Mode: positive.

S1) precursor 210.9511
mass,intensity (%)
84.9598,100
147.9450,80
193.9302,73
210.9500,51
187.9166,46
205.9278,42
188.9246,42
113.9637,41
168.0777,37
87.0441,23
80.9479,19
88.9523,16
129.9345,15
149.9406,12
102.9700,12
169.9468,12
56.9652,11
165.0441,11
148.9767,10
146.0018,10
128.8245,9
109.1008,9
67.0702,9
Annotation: Likely inorganic or metal-containing ion. (p = 0.80). Retention time: 8.4 min.

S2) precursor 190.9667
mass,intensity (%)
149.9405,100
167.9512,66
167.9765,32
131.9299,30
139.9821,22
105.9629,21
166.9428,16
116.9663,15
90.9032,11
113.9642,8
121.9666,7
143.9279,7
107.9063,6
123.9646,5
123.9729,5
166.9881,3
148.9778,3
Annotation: Likely inorganic or metal-containing ion. (p = 0.80). Retention time: 8.4 min.

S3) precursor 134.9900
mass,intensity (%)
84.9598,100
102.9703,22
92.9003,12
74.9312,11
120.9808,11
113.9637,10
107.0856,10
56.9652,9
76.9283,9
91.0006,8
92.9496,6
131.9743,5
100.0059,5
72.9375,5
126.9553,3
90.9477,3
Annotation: Likely inorganic or metal-containing ion. (p = 0.80). Retention time: 8.4 min.

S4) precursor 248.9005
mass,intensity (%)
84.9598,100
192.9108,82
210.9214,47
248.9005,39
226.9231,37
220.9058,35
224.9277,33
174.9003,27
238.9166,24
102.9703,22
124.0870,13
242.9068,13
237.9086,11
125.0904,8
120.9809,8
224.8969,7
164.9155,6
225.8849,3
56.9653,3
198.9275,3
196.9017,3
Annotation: Likely inorganic or metal-containing ion. (p = 0.80). Retention time: 8.4 min.

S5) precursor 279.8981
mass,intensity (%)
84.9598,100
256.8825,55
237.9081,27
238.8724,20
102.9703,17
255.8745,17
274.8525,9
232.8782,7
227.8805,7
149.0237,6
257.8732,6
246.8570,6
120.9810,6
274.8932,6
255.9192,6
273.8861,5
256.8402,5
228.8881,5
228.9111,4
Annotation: Likely inorganic or metal-containing ion. (p = 0.80). Retention time: 8.4 min.

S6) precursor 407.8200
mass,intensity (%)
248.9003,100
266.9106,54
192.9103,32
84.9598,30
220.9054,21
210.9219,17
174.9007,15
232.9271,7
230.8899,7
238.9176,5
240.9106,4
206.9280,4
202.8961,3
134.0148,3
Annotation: Likely inorganic or metal-containing ion. (p = 0.80). Retention time: 8.4 min.

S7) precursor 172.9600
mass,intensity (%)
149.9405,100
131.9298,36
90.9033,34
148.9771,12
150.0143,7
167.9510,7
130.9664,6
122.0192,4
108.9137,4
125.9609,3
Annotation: Likely inorganic or metal-containing ion. (p = 0.80). Retention time: 8.4 min.

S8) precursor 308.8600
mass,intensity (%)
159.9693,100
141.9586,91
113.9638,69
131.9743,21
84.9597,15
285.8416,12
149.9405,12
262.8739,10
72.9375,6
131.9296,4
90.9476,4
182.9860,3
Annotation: Likely inorganic or metal-containing ion. (p = 0.80). Retention time: 8.4 min.

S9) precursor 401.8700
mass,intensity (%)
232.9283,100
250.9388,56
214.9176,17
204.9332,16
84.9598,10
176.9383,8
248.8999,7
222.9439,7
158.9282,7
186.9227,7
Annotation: Likely inorganic or metal-containing ion. (p = 0.80). Retention time: 8.4 min.

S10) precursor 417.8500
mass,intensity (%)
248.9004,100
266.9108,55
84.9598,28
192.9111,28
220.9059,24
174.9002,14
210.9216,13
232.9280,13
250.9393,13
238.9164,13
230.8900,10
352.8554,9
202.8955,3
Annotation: Likely inorganic or metal-containing ion. (p = 0.80). Retention time: 8.4 min.

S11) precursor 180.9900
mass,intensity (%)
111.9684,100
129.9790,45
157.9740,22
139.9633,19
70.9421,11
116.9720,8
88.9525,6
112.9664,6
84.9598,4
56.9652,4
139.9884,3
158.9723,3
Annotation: Likely inorganic or metal-containing ion. (p = 0.80). Retention time: 8.4 min.

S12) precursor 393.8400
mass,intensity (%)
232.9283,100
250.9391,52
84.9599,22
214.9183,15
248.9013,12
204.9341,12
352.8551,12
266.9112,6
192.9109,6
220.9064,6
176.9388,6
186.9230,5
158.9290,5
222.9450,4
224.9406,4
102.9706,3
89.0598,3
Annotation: Likely inorganic or metal-containing ion. (p = 0.80). Retention time: 8.4 min.

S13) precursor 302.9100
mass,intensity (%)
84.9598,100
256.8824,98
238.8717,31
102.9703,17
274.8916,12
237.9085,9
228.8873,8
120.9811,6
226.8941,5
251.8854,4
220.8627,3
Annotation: Likely inorganic or metal-containing ion. (p = 0.80). Retention time: 8.4 min.

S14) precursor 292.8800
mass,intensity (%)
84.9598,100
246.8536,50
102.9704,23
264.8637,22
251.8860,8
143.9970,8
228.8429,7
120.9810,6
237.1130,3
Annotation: Likely inorganic or metal-containing ion. (p = 0.80). Retention time: 8.4 min.

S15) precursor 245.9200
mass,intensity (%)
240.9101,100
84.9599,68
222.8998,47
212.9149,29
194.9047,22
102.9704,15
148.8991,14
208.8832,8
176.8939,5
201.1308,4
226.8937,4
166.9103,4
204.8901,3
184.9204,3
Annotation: Likely inorganic or metal-containing ion. (p = 0.80). Retention time: 8.4 min.

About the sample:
Source given for the study: environmental samples
Acquired on: Q Exactive
Preparation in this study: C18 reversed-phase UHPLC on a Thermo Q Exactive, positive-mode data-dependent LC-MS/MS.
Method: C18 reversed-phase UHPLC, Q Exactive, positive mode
Data set: EMP 500 Metabolomics
Tags: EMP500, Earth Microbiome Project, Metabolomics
